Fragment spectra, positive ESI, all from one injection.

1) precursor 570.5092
    57.0705 | 5 "C4H9+"
    60.0451 | 51 "C2H6NO+"
    95.0860 | 9 "C7H11+"
    109.1012 | 5 "C8H13+"
    121.1012 | 8 "C9H13+"
    133.1005 | 5 "C10H13+"
    245.2266 | 9 "C18H29+"
    249.1091 | 7
    250.1129 | 8
    262.2524 | 50
    263.2361 | 12
    272.2584 | 10 "C16H34NO2+"
    280.2630 | 47
    298.2737 | 28 "C18H36NO2+"
    316.2834 | 7
    534.4868 | 23
    552.4981 | 100 "C34H66NO4+ loss of H2O"
    570.5081 | 7 "precursor"
Likely formula C34H67NO5 ([M+H]+, ion C34H68NO5+). Elutes at 7.4 min.

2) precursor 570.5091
    60.0451 | 58 "C2H6NO+"
    69.0705 | 4 "C5H9+"
    81.0705 | 7 "C6H9+"
    83.0860 | 5 "C6H11+"
    95.0860 | 8 "C7H11+"
    97.1014 | 5 "C7H13+"
    119.0854 | 5 "C9H11+"
    121.1012 | 5 "C9H13+"
    133.1010 | 4 "C10H13+"
    245.2254 | 8
    262.2527 | 53 "C18H32N+"
    263.2364 | 13
    272.2580 | 13
    280.2633 | 53 "C18H34NO+"
    298.2735 | 28
    534.4875 | 25 "C34H64NO3+ loss of 2 H2O"
    552.4981 | 100 "C34H66NO4+ loss of H2O"
    570.5083 | 7 "precursor"
Likely formula C34H67NO5 ([M+H]+, ion C34H68NO5+). Elutes at 7.5 min.

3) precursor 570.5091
    60.0451 | 64 "C2H6NO+"
    81.0705 | 7 "C6H9+"
    83.0860 | 5 "C6H11+"
    95.0859 | 8 "C7H11+"
    109.1014 | 5 "C8H13+"
    119.0857 | 6 "C9H11+"
    133.1009 | 7 "C10H13+"
    245.2267 | 9 "C18H29+"
    250.2523 | 5
    262.2525 | 58
    263.2372 | 11 "C18H31O+"
    272.2575 | 9
    280.2631 | 52 "C18H34NO+"
    298.2736 | 30
    334.1543 | 9
    516.4763 | 5
    534.4868 | 27
    552.4982 | 100 "C34H66NO4+ loss of H2O"
Likely formula C34H67NO5 ([M+H]+, ion C34H68NO5+). Elutes at 7.4 min.

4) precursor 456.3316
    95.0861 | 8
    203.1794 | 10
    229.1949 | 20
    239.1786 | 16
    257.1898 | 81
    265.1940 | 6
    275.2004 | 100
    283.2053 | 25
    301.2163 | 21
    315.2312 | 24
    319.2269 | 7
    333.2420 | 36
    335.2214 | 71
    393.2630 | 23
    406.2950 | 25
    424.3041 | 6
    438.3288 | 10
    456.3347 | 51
Tentative composition C25H46NO6+. This scan alone may not settle the call. Some main peaks are unassigned, so the spectrum may be mixed. Elutes at 7.5 min.

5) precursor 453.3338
    57.0707 | 3
    71.0861 | 3
    81.0707 | 3
    85.1016 | 2
    95.0860 | 12 "C7H11+"
    97.1016 | 2
    109.1010 | 2
    117.0998 | 2
    123.1170 | 2
    135.0808 | 2
    141.0905 | 2
    159.1017 | 4
    175.1490 | 2
    187.0364 | 100 "C9H8NaO3+"
    245.2429 | 1
    285.2058 | 2
    394.9327 | 1
    453.3319 | 46 "precursor"
Tentative composition C28H46NaO3+. Elutes at 7.5 min.
Possible structures for C28H46O3 [M+Na]+ (probability): Cc1cc(O)c(C=O)c2c1OC(C)(CCCC(C)CCCC(C)CCCC(C)C)CC2 0.18; CC1=C(C)C2=C(CCC(C)(CCCC(C)CCCC(C)CCCC(C)C)O2)C(=O)C1=O 0.10; Cc1c(O)cc2c(c1C=O)OC(C)(CCCC(C)CCCC(C)CCCC(C)C)CC2 0.07; CC(=CCC1=C(O)C(C)=C(C)C(=O)C1=O)CCCC(C)CCCC(C)CCCC(C)C 0.06; CC(=O)c1c(O)ccc2c1OC(C)(CCCC(C)CCCC(C)CCCC(C)C)CC2 0.05; other 0.54

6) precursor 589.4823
    57.0706 | 13 "C4H9+"
    71.0861 | 14 "C5H11+"
    81.0704 | 14 "C6H9+"
    83.0859 | 12 "C6H11+"
    95.0858 | 20 "C7H11+"
    109.1012 | 15 "C8H13+"
    119.0854 | 15 "C9H11+"
    121.1012 | 11 "C9H13+"
    133.1012 | 16 "C10H13+"
    135.1169 | 13 "C10H15+"
    147.1165 | 29 "C11H15+"
    161.1323 | 32 "C12H17+"
    175.1477 | 19 "C13H19+"
    231.2099 | 12
    241.1948 | 33 "C18H25+"
    259.2052 | 100
    313.2731 | 89
    333.2415 | 42
Composition C37H65O5+; not identified further. Class: Glycerolipids. Elutes at 7.6 min.

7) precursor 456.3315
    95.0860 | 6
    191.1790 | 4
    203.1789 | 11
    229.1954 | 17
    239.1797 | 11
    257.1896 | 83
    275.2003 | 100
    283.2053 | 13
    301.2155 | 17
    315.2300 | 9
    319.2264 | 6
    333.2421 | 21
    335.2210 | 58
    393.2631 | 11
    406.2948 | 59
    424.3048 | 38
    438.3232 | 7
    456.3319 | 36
Tentative composition C25H46NO6+. This scan alone may not settle the call. Some main peaks are unassigned, so the spectrum may be mixed. Elutes at 7.4 min.

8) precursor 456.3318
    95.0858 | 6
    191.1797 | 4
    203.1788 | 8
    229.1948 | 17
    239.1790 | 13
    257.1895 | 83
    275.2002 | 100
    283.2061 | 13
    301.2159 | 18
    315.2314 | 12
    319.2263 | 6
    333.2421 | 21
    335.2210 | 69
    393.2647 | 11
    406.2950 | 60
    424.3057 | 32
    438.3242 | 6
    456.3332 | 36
Tentative composition C25H46NO6+. This scan alone may not settle the call. Some main peaks are unassigned, so the spectrum may be mixed. Elutes at 7.5 min.

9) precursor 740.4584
    81.0703 | 9 "C6H9+"
    95.0859 | 10 "C7H11+"
    109.1015 | 12 "C8H13+"
    125.0963 | 10 "C8H13O+"
    187.1480 | 19 "C14H19+"
    191.1423 | 8
    201.1642 | 10 "C15H21+"
    203.1800 | 12 "C15H23+"
    205.1587 | 11 "C14H21O+"
    217.1950 | 13 "C16H25+"
    306.2787 | 32 "C20H36NO+"
    337.2733 | 14 "C21H37O3+"
    409.3484 | 30 "C29H45O+"
    421.3463 | 41 "C30H45O+"
    427.3566 | 100 "C29H47O2+"
    439.3566 | 83 "C30H47O2+"
    457.3663 | 86
    599.5019 | 42
Tentative composition C39H66NO12+. Elutes at 7.4 min.

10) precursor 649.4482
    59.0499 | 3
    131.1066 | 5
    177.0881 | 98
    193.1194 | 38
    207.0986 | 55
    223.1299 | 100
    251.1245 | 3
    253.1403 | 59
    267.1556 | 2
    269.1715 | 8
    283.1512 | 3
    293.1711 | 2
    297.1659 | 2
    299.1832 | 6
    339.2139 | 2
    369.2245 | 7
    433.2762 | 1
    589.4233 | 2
Tentative composition C32H66NaO11+. Another ion of the same compound would help confirm this. Elutes at 7.6 min.

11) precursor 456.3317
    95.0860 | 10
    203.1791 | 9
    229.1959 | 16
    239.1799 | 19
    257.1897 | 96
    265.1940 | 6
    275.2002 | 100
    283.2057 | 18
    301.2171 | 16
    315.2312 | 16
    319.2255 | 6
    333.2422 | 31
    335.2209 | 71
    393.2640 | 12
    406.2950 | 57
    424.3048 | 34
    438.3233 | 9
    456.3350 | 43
Tentative composition C25H46NO6+. This scan alone may not settle the call. Some main peaks are unassigned, so the spectrum may be mixed. Elutes at 7.4 min.

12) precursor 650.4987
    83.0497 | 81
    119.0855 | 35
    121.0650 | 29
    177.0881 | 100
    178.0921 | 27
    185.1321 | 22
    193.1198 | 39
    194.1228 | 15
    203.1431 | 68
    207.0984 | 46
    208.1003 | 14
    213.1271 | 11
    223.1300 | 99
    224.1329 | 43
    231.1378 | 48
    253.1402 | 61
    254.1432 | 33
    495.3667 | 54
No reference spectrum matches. Formula: undetermined. Fragments with one fitting formula: 121.0650 C8H9O+, 119.0855 C9H11+, 83.0497 C5H7O+. Elutes at 7.5 min.

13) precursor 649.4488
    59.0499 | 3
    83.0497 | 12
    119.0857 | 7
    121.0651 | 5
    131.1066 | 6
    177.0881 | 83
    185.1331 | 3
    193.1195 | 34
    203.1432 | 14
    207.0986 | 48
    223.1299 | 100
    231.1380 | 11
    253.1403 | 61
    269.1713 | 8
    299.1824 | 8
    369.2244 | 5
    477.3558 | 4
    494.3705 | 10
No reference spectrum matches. Formula: undetermined. Fragments with one fitting formula: 119.0857 C9H11+, 83.0497 C5H7O+. Elutes at 7.5 min.

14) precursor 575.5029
    57.0706 | 24 "C4H9+"
    67.0549 | 24 "C5H7+"
    69.0705 | 13 "C5H9+"
    71.0861 | 22 "C5H11+"
    81.0704 | 39 "C6H9+"
    83.0860 | 21 "C6H11+"
    85.1016 | 17 "C6H13+"
    93.0702 | 8 "C7H9+"
    95.0859 | 48 "C7H11+"
    97.1016 | 14 "C7H13+"
    109.1014 | 26 "C8H13+"
    121.1012 | 8 "C9H13+"
    123.1169 | 17 "C9H15+"
    135.1171 | 7 "C10H15+"
    137.1322 | 9 "C10H17+"
    239.2365 | 8
    263.2372 | 11 "C18H31O+"
    575.5026 | 100 "precursor"
Likely formula C37H68O5 ([M+H-H2O]+, ion C37H67O4+). Class: Glycerolipids. Elutes at 7.5 min.

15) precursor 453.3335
    57.0707 | 3
    71.0861 | 2
    81.0704 | 3
    85.1017 | 2
    91.9763 | 2
    95.0859 | 15 "C7H11+"
    109.1013 | 3
    112.9998 | 4
    121.1022 | 2
    135.0808 | 3
    141.0905 | 2
    159.1011 | 3
    187.0364 | 100 "C9H8NaO3+"
    225.2209 | 2
    268.2633 | 4
    270.2699 | 3
    372.7787 | 2
    453.3304 | 48 "precursor"
Tentative composition C28H46NaO3+. Elutes at 7.5 min.
Possible structures for C28H46O3 [M+Na]+ (probability): Cc1cc(O)c(C=O)c2c1OC(C)(CCCC(C)CCCC(C)CCCC(C)C)CC2 0.18; CC1=C(C)C2=C(CCC(C)(CCCC(C)CCCC(C)CCCC(C)C)O2)C(=O)C1=O 0.10; Cc1c(O)cc2c(c1C=O)OC(C)(CCCC(C)CCCC(C)CCCC(C)C)CC2 0.07; CC(=CCC1=C(O)C(C)=C(C)C(=O)C1=O)CCCC(C)CCCC(C)CCCC(C)C 0.06; CC(=O)c1c(O)ccc2c1OC(C)(CCCC(C)CCCC(C)CCCC(C)C)CC2 0.05; other 0.54

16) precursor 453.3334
    57.0705 | 2
    59.0741 | 1
    71.0860 | 2
    81.0702 | 2
    82.9430 | 2
    83.0856 | 1
    85.1014 | 2
    91.0183 | 1
    95.0858 | 12 "C7H11+"
    109.1011 | 3
    159.1011 | 2
    187.0364 | 100 "C9H8NaO3+"
    187.1485 | 1
    205.0462 | 2
    334.9194 | 2
    417.3617 | 1
    420.3212 | 1
    453.3322 | 45 "precursor"
Tentative composition C28H46NaO3+. Elutes at 7.5 min.
Possible structures for C28H46O3 [M+Na]+ (probability): Cc1cc(O)c(C=O)c2c1OC(C)(CCCC(C)CCCC(C)CCCC(C)C)CC2 0.18; CC1=C(C)C2=C(CCC(C)(CCCC(C)CCCC(C)CCCC(C)C)O2)C(=O)C1=O 0.10; Cc1c(O)cc2c(c1C=O)OC(C)(CCCC(C)CCCC(C)CCCC(C)C)CC2 0.07; CC(=CCC1=C(O)C(C)=C(C)C(=O)C1=O)CCCC(C)CCCC(C)CCCC(C)C 0.06; CC(=O)c1c(O)ccc2c1OC(C)(CCCC(C)CCCC(C)CCCC(C)C)CC2 0.05; other 0.54

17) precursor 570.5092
    60.0451 | 57 "C2H6NO+"
    81.0704 | 5 "C6H9+"
    95.0860 | 8 "C7H11+"
    107.0858 | 5 "C8H11+"
    109.1015 | 6 "C8H13+"
    133.1011 | 6 "C10H13+"
    245.2258 | 8
    250.2522 | 5
    262.2527 | 50 "C18H32N+"
    263.2358 | 11
    272.2583 | 11 "C16H34NO2+"
    280.2632 | 53 "C18H34NO+"
    298.2740 | 27 "C18H36NO2+"
    316.2849 | 5 "C18H38NO3+"
    516.4772 | 4 "C34H62NO2+ loss of 3 H2O"
    534.4876 | 25 "C34H64NO3+ loss of 2 H2O"
    552.4985 | 100 "C34H66NO4+ loss of H2O"
    570.5120 | 8 "precursor"
Likely formula C34H67NO5 ([M+H]+, ion C34H68NO5+). Elutes at 7.5 min.

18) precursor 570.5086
    60.0451 | 61 "C2H6NO+"
    81.0703 | 6 "C6H9+"
    95.0857 | 8 "C7H11+"
    109.1013 | 5 "C8H13+"
    119.0859 | 5 "C9H11+"
    121.1014 | 5 "C9H13+"
    133.1010 | 7 "C10H13+"
    245.2260 | 10
    262.2526 | 56 "C18H32N+"
    263.2364 | 12
    272.2575 | 14
    280.2631 | 60 "C18H34NO+"
    298.2737 | 27 "C18H36NO2+"
    314.2682 | 6
    316.2843 | 5 "C18H38NO3+"
    534.4873 | 24 "C34H64NO3+ loss of 2 H2O"
    552.4981 | 100 "C34H66NO4+ loss of H2O"
    570.5079 | 8 "precursor"
Likely formula C34H67NO5 ([M+H]+, ion C34H68NO5+). Elutes at 7.6 min.

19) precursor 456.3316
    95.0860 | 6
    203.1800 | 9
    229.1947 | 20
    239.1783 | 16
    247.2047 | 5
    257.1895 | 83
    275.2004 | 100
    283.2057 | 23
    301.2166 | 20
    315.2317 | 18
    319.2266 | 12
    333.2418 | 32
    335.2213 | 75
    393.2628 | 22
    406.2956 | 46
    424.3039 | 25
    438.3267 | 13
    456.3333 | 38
Tentative composition C25H46NO6+. This scan alone may not settle the call. Some main peaks are unassigned, so the spectrum may be mixed. Elutes at 7.5 min.

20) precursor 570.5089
    60.0451 | 64 "C2H6NO+"
    81.0704 | 6 "C6H9+"
    83.0861 | 5 "C6H11+"
    95.0859 | 7 "C7H11+"
    109.1017 | 5 "C8H13+"
    119.0855 | 6 "C9H11+"
    133.1012 | 6 "C10H13+"
    245.2260 | 12 "C18H29+"
    262.2526 | 54 "C18H32N+"
    263.2366 | 12 "C18H31O+"
    272.2575 | 11
    280.2632 | 60 "C18H34NO+"
    298.2736 | 29 "C18H36NO2+"
    316.2849 | 6 "C18H38NO3+"
    516.4769 | 5
    534.4879 | 25 "C34H64NO3+ loss of 2 H2O"
    552.4981 | 100 "C34H66NO4+ loss of H2O"
    570.5093 | 8 "precursor"
Likely formula C34H67NO5 ([M+H]+, ion C34H68NO5+). Elutes at 7.5 min.

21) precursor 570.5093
    60.0451 | 60 "C2H6NO+"
    81.0704 | 6 "C6H9+"
    83.0860 | 5 "C6H11+"
    95.0858 | 7 "C7H11+"
    119.0855 | 6 "C9H11+"
    121.1014 | 7 "C9H13+"
    133.1012 | 7 "C10H13+"
    245.2264 | 9 "C18H29+"
    262.2525 | 54
    263.2365 | 11
    272.2581 | 16 "C16H34NO2+"
    280.2631 | 45 "C18H34NO+"
    298.2735 | 26
    316.2841 | 6
    516.4774 | 5 "C34H62NO2+ loss of 3 H2O"
    534.4873 | 26 "C34H64NO3+ loss of 2 H2O"
    552.4982 | 100 "C34H66NO4+ loss of H2O"
    570.5144 | 8 "precursor"
Likely formula C34H67NO5 ([M+H]+, ion C34H68NO5+). Elutes at 7.5 min.

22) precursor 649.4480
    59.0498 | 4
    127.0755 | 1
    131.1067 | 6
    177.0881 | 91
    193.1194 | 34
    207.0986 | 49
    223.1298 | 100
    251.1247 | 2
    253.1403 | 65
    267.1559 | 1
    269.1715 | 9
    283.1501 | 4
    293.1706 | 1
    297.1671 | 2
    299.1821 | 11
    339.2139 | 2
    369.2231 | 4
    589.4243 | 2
Tentative composition C32H66NaO11+. Another ion of the same compound would help confirm this. Elutes at 7.5 min.

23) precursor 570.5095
    60.0451 | 62 "C2H6NO+"
    81.0704 | 7 "C6H9+"
    95.0859 | 7 "C7H11+"
    109.1015 | 6 "C8H13+"
    133.1013 | 6 "C10H13+"
    245.2263 | 10 "C18H29+"
    250.2528 | 5 "C17H32N+"
    262.2525 | 57
    263.2364 | 11
    272.2581 | 13 "C16H34NO2+"
    280.2632 | 61 "C18H34NO+"
    298.2741 | 31 "C18H36NO2+"
    316.2826 | 7
    344.2294 | 5
    516.4774 | 5 "C34H62NO2+ loss of 3 H2O"
    534.4879 | 27 "C34H64NO3+ loss of 2 H2O"
    552.4982 | 100 "C34H66NO4+ loss of H2O"
    570.5026 | 5
Likely formula C34H67NO5 ([M+H]+, ion C34H68NO5+). Elutes at 7.4 min.

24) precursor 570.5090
    60.0451 | 57 "C2H6NO+"
    81.0701 | 8 "C6H9+"
    95.0859 | 7 "C7H11+"
    97.1018 | 5 "C7H13+"
    109.1014 | 6 "C8H13+"
    119.0855 | 6 "C9H11+"
    121.1012 | 6 "C9H13+"
    133.1013 | 5 "C10H13+"
    245.2263 | 10 "C18H29+"
    250.2525 | 4
    262.2527 | 53 "C18H32N+"
    263.2359 | 10
    272.2576 | 12
    280.2631 | 56 "C18H34NO+"
    298.2736 | 26 "C18H36NO2+"
    534.4880 | 24 "C34H64NO3+ loss of 2 H2O"
    552.4981 | 100 "C34H66NO4+ loss of H2O"
    570.5089 | 7 "precursor"
Likely formula C34H67NO5 ([M+H]+, ion C34H68NO5+). Elutes at 7.5 min.

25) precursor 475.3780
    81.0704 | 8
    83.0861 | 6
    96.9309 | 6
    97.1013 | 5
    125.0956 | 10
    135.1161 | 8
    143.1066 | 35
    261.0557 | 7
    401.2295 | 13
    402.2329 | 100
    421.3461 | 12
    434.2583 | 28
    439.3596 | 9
Tentative composition C30H51O4+. Some main peaks are unassigned, so the spectrum may be mixed. Elutes at 7.4 min.

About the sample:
Species: Thymus praecox
Mass spectrometer: Orbitrap Fusion
This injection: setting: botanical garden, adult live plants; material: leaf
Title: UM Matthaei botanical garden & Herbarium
